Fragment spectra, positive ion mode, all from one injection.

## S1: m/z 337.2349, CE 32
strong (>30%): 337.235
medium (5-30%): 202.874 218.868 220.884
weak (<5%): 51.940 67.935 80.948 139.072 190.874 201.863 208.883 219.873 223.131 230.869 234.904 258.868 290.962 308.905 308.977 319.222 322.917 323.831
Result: Best ion formula, uncertain: C18H34NaO4+. Another ion of the same compound would help confirm this. The spectrum may be mixed. Observed at 14.0 min.

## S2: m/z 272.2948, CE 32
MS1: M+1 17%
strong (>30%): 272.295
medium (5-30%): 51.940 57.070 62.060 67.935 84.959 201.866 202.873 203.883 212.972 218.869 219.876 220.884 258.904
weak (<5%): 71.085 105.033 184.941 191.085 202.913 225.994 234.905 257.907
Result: Best ion formula, uncertain: C17H38NO+. This spectrum alone may not be enough to confirm it. Observed at 14.0 min.

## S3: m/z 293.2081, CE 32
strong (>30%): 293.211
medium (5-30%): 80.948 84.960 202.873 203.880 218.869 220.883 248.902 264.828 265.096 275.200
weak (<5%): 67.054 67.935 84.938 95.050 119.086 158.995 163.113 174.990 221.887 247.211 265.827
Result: Likely inorganic or metal-containing ion. This scan alone may not settle the call. Confidence 0.78. The spectrum may be mixed. Observed at 14.1 min.

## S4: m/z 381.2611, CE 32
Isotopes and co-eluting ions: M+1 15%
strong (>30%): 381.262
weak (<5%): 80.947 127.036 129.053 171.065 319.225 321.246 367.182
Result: Ion C20H38NaO5+, likely [M+Na]+ of C20H38O5; structure open. Confidence 0.83. Observed at 14.1 min.
Peak assignments: 127.036 C4H8NaO3+ | 129.053 C4H10NaO3+ | 171.065 C8H11O4+ | 319.225 C18H32NaO3+ | 381.262 C20H38NaO5+ precursor

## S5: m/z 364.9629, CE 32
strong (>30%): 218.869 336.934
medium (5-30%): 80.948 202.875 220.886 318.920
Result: Likely inorganic or metal-containing ion. Confidence 0.80. Observed at 14.1 min.

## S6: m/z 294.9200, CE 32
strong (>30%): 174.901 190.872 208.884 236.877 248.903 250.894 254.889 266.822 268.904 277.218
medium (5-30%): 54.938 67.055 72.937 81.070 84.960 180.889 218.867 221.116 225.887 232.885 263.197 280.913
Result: Likely inorganic or metal-containing ion. Confidence 0.80. The spectrum may be mixed. Observed at 14.1 min.

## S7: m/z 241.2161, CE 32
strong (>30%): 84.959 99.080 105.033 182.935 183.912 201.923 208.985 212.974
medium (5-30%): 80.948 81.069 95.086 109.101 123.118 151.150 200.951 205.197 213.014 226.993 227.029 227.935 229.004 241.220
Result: Ion C15H29O2+, likely [M+H]+ of C15H28O2; structure open. Some main peaks are unassigned, so the spectrum may be mixed. The spectrum may be mixed. Observed at 14.1 min.

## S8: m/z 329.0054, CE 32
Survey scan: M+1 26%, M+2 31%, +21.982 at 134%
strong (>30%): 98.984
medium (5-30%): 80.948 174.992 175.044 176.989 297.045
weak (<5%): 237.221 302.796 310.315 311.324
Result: Likely inorganic or metal-containing ion. Confidence 0.80. Observed at 14.1 min.

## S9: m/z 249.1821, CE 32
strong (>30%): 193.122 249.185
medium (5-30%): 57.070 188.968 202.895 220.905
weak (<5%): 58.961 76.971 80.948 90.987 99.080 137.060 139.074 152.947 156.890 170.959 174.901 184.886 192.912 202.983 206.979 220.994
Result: Likely inorganic or metal-containing ion. Confidence 0.80. The spectrum may be mixed. Observed at 14.0 min.

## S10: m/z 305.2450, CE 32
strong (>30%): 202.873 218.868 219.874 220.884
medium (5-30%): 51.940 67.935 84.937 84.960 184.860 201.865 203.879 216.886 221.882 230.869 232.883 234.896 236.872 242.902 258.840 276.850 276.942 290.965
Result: Ion formula C18H34NaO2+; adduct and structure open. Another ion of the same compound would help confirm this. Some main peaks are unassigned, so the spectrum may be mixed. The spectrum may be mixed. Observed at 14.1 min.

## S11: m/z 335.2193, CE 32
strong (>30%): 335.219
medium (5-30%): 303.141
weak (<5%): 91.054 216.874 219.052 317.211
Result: Best ion formula, uncertain: C18H32NaO4+. This scan alone may not settle the call. The spectrum may be mixed. Observed at 14.1 min.

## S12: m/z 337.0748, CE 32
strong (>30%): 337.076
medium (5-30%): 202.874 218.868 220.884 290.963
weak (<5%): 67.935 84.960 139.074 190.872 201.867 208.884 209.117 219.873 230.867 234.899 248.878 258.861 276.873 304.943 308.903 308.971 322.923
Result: Probably not a sample metabolite as such: iron adduct ion, Fe2C9H27N3O3+. Confidence 0.53. The spectrum may be mixed. Observed at 14.1 min.

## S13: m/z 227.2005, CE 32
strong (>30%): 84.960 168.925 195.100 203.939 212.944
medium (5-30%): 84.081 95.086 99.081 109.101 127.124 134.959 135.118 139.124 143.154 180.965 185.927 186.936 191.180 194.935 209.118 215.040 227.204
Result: Small ions: 109.101 C8H13+, 99.081 C6H11O+, 95.086 C7H11+. The spectrum may be mixed. Observed at 14.1 min.

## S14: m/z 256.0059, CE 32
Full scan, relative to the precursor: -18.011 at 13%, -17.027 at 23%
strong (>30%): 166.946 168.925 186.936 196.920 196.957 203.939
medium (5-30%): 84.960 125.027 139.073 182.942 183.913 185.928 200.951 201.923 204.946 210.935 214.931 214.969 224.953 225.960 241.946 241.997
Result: Likely inorganic or metal-containing ion. Confidence 0.80. Observed at 14.0 min.

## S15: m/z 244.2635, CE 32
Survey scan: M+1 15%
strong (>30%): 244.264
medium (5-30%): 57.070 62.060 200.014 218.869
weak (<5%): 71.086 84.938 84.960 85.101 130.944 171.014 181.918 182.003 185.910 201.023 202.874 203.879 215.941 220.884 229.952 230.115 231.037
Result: Ion C15H34NO+, likely [M+H]+ of C15H33NO; structure open. Observed at 14.0 min.

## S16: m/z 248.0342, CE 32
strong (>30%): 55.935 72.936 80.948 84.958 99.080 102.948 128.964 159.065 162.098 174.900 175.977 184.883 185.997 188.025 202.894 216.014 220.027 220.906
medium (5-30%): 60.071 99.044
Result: Likely inorganic or metal-containing ion. Confidence 0.80. The spectrum may be mixed. Observed at 14.1 min.

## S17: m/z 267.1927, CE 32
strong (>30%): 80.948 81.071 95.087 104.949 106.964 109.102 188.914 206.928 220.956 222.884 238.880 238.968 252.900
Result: Likely inorganic or metal-containing ion. This scan alone may not settle the call. Confidence 0.78. The spectrum may be mixed. Observed at 14.1 min.

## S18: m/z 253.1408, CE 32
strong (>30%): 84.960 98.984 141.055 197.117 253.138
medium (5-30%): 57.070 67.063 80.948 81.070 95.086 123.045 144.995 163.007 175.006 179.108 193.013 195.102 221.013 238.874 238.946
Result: Small ions: 81.070 C6H9+, 57.070 C4H9+. The spectrum may be mixed. Observed at 14.1 min.

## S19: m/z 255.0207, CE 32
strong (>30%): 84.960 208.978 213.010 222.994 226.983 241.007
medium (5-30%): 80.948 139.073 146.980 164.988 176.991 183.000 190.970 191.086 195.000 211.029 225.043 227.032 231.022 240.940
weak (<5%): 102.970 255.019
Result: Probably not a sample metabolite as such: calcium adduct ion, CaC6H15O6S+. Confidence 0.57. Observed at 14.0 min.

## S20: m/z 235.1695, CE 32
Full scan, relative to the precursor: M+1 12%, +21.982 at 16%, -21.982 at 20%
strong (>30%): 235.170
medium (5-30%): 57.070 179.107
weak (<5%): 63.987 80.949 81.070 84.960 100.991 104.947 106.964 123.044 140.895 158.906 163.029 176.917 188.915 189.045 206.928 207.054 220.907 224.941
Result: Ion formula C15H23O2+; adduct and structure open. This scan alone may not settle the call. Confidence 0.98. Observed at 14.1 min.
Peak assignments: 57.070 C4H9+ | 123.044 C7H7O2+ | 179.107 C11H15O2+ | 235.170 C15H23O2+ precursor
Ranked candidates for C15H22O2 [M+H]+: Petasol, C=C(C)C1CC2(C)C(=CC1=O)CCC(O)C2C 13% | 3,5-Ditert-butyl-4-hydroxybenzaldehyde, CC(C)(C)c1cc(C=O)cc(C(C)(C)C)c1O 5% | other 82%

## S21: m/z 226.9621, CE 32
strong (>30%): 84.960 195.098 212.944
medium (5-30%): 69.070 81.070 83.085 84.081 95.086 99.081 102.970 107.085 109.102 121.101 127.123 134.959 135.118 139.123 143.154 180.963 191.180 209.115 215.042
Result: Unknown. The spectrum may be mixed. Observed at 14.1 min.

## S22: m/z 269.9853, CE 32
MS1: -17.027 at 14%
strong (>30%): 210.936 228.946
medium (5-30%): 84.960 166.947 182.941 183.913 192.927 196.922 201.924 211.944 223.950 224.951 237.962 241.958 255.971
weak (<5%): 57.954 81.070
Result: Likely inorganic or metal-containing ion. Confidence 0.80. Observed at 14.0 min.

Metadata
Organism: Homo sapiens
Acquired on: Thermo Q Exactive HF-X Orbitrap
Study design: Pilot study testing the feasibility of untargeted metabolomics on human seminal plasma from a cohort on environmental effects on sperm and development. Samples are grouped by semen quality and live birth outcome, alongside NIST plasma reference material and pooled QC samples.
Material: seminal plasma
Birth outcome: Live birth
Clinical group: low semen quality
Sample: chromatography: Reversed phase; Acquity UPLC HSS T3 C18 (100 x 2.1mm, 1.8um); seminal quality: LSQ
Dataset: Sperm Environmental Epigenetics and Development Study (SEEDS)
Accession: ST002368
